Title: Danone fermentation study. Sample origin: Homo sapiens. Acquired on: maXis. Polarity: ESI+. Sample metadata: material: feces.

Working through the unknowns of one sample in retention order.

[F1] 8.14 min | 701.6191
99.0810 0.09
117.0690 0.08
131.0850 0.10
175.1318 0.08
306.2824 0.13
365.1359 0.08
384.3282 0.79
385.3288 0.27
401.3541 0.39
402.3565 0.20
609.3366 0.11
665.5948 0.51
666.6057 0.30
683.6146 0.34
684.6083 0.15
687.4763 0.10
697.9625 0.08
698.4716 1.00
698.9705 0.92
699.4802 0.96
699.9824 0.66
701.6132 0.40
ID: Best ion formula, uncertain: C44H81N2O4+. This scan alone may not settle the call. Much of the strong signal is not assigned to this ion.

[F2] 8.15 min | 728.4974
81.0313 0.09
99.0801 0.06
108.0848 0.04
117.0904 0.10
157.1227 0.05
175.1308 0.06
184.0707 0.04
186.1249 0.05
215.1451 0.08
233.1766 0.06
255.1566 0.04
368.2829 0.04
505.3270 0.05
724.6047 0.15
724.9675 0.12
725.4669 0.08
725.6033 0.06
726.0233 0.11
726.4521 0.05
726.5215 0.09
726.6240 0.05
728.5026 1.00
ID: By mass alone: 157.1227 C9H17O2+, 99.0801 C6H11O+.

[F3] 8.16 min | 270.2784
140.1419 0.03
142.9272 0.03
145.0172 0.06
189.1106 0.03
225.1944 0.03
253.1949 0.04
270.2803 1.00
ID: Best ion formula, uncertain: C17H36NO+. This scan alone may not settle the call.

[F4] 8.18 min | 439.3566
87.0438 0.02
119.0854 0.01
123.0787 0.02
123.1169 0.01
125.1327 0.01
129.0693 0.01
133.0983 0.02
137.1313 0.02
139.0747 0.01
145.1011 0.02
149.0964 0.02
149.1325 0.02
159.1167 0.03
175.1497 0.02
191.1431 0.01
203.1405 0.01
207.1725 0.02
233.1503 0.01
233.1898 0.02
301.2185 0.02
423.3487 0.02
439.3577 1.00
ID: Ion formula C30H47O2+; adduct and structure open. This scan alone may not settle the call.

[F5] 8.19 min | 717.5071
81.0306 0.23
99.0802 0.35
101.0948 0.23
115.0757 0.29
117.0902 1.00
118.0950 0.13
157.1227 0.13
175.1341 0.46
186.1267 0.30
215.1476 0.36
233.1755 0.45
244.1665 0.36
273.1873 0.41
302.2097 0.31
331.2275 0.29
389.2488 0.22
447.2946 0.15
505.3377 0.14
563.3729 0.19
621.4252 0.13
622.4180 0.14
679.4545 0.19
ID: By mass alone: 157.1227 C9H17O2+, 115.0757 C6H11O2+, 99.0802 C6H11O+.

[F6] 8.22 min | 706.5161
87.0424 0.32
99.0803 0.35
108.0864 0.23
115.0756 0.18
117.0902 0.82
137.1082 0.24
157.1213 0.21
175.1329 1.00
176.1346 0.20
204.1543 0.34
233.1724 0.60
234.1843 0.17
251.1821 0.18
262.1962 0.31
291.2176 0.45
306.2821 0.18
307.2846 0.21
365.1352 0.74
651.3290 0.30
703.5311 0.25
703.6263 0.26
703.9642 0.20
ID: By mass alone: 115.0756 C6H11O2+, 99.0803 C6H11O+.

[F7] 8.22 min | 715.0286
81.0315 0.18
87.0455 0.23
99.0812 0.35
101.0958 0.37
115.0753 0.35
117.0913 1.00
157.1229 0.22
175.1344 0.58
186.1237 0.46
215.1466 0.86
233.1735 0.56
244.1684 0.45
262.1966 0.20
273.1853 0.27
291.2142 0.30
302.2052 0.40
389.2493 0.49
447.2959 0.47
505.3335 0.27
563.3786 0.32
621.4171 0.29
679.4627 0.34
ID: By mass alone: 117.0913 C6H13O2+, 115.0753 C6H11O2+, 101.0958 C6H13O+.

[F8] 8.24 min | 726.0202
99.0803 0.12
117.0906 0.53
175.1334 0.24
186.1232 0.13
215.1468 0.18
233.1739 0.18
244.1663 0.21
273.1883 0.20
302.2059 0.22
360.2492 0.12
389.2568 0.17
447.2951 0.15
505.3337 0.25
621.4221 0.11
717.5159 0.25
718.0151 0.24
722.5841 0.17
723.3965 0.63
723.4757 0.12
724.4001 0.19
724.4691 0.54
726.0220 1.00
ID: By mass alone: 117.0906 C6H13O2+, 99.0803 C6H11O+.

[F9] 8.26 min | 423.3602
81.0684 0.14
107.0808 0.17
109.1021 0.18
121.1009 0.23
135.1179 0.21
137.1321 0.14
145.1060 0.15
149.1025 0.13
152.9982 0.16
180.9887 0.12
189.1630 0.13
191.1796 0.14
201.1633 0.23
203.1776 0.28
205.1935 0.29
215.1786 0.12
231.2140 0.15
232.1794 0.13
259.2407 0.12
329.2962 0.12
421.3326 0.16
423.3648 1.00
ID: By mass alone: 137.1321 C10H17+, 121.1009 C9H13+.

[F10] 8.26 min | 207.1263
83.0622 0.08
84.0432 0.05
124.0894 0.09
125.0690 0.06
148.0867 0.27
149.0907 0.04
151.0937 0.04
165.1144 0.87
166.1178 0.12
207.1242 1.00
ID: Neutral losses: C2H2O to 165.1144.

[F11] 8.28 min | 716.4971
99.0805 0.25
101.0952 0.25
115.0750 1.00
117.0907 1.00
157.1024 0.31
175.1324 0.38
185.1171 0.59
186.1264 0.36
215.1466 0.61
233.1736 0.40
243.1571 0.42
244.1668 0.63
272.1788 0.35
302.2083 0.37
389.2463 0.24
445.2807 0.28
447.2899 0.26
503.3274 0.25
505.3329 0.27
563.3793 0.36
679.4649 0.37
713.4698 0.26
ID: By mass alone: 117.0907 C6H13O2+, 115.0750 C6H11O2+, 99.0805 C6H11O+.

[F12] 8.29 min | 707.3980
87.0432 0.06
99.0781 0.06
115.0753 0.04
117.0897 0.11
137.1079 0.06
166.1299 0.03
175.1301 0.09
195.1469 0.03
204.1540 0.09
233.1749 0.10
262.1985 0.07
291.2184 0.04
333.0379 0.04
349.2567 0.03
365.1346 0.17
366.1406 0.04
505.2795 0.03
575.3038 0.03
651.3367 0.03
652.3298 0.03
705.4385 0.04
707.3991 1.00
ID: By mass alone: 115.0753 C6H11O2+.

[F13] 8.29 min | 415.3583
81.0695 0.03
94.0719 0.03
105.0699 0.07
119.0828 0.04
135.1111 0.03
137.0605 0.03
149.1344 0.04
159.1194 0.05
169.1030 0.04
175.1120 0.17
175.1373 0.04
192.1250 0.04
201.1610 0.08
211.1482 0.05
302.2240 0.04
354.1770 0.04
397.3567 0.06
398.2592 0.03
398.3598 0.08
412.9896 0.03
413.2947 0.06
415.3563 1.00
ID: Best ion formula, uncertain: C28H47O2+. This scan alone may not settle the call.

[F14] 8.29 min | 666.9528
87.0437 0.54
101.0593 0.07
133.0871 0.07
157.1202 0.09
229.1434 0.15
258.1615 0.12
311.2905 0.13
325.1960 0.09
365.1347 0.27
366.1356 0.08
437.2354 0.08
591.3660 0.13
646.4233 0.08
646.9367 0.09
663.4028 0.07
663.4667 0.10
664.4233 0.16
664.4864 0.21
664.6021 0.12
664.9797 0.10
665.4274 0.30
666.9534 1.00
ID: By mass alone: 101.0593 C5H9O2+, 87.0437 C4H7O2+.

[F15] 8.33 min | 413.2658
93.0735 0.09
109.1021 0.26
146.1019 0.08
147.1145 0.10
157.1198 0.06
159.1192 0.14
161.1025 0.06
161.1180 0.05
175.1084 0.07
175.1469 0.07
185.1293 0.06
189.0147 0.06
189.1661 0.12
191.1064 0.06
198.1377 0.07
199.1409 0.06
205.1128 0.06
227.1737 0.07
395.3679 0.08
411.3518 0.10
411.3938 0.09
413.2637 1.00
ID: Best ion formula, uncertain: C24H38NaO4+. This scan alone may not settle the call.

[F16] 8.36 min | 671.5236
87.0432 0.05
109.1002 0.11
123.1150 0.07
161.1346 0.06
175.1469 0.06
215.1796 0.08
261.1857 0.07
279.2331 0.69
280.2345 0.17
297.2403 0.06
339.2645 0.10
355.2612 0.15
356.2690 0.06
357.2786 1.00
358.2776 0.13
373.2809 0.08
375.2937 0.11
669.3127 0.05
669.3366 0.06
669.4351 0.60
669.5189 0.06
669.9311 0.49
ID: Best ion formula, uncertain: C42H71O6+. This scan alone may not settle the call.

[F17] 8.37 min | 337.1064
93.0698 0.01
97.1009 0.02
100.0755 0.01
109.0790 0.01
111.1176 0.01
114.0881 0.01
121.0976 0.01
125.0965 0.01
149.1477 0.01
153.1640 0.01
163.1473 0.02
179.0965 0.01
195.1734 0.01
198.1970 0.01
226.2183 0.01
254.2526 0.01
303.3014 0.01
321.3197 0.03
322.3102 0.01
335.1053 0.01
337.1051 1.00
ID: By mass alone: 153.1640 C11H21+, 100.0755 C5H10NO+, 97.1009 C7H13+, 93.0698 C7H9+.

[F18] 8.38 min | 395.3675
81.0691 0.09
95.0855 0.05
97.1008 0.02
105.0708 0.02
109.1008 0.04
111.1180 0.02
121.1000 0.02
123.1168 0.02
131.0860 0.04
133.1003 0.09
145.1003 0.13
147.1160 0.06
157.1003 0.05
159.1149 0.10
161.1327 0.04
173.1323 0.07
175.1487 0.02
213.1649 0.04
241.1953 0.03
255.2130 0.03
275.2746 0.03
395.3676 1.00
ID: Best ion formula, uncertain: C29H47+. Estimated probability 0.88.
Annotated peaks: 395.3676 = C29H47+ precursor | 241.1953 = C18H25+ | 175.1487 = C13H19+ | 173.1323 = C13H17+ | 161.1327 = C12H17+ | 157.1003 = C12H13+ | 147.1160 = C11H15+ | 145.1003 = C11H13+ | 133.1003 = C10H13+ | 131.0860 = C10H11+ | 123.1168 = C9H15+ | 109.1008 = C8H13+ | 105.0708 = C8H9+ | 97.1008 = C7H13+ | 95.0855 = C7H11+ | 81.0691 = C6H9+
Ranked candidates: Ikshusterol, CCC(CCC(C)C1CCC2C3C(O)C=C4CC(O)CCC4(C)C3CCC12C)C(C)C as [M+H-2H2O]+: 0.19 | Stigmast-4-ene-3,6-diol, CCC(CCC(C)C1CCC2C3CC(O)C4=CC(O)CCC4(C)C3CCC12C)C(C)C as [M+H-2H2O]+: 0.04 | CCC(CCC(C)C1CCC2C3C=CC4=CC=CCC4(C)C3CCC12C)C(C)C as [M+H]+: 0.04 | not listed: 0.73

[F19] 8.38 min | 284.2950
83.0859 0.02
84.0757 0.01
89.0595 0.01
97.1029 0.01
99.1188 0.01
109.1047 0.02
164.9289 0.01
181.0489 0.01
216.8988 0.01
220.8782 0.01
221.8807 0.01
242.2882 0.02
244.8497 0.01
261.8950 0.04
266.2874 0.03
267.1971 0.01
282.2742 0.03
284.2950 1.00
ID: Best ion formula, uncertain: C18H38NO+.

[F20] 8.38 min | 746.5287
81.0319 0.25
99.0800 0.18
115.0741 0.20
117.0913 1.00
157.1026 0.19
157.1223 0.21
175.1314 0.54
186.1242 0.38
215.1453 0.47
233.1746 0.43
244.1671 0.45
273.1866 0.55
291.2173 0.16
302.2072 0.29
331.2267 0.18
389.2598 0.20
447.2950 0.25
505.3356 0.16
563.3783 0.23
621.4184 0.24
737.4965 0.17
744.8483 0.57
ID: By mass alone: 157.1223 C9H17O2+, 117.0913 C6H13O2+, 99.0800 C6H11O+.

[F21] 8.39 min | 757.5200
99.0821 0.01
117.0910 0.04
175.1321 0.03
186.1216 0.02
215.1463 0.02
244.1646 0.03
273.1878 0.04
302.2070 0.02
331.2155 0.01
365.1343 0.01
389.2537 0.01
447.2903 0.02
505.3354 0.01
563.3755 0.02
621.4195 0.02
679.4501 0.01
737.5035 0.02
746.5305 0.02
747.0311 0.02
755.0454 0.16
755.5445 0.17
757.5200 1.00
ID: By mass alone: 117.0910 C6H13O2+.

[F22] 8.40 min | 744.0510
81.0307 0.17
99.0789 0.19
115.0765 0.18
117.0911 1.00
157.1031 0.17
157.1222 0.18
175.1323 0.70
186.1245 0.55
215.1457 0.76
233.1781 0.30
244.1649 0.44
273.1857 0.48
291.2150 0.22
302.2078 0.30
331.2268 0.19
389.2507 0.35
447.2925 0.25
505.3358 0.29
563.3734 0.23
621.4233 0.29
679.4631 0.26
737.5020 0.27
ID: By mass alone: 157.1222 C9H17O2+, 117.0911 C6H13O2+.
